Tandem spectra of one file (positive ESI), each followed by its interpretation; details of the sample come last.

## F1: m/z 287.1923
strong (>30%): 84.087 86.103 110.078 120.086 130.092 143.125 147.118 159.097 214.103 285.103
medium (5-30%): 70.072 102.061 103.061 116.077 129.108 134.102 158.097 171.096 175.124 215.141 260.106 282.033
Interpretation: No annotation. tR 173 s.

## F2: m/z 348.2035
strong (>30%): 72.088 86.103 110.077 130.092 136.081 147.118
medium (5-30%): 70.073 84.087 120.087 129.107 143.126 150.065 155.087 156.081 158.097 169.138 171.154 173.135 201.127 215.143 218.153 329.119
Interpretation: By mass alone: 155.087 C12H11+, 147.118 C11H15+. tR 175 s.

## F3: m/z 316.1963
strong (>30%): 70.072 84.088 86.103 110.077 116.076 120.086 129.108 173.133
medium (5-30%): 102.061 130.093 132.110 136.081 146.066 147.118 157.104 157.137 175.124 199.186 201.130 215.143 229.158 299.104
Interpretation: Not annotated. tR 171 s.

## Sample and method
Organism: Mus musculus
Acquired on: impact
Preparation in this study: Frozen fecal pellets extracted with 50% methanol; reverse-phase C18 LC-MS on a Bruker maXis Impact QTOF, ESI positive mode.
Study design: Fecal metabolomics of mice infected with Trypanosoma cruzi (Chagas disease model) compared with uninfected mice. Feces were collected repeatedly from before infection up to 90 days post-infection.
This injection: latitude and longitude as deposited: 32.84 N, 117.26 W; extract: 50% methanol; method: LC-MS C18 positive ESI, maXis Impact; treatment: uninfected control; infection phase: post; time: day 24 post-infection; material: feces; health: healthy
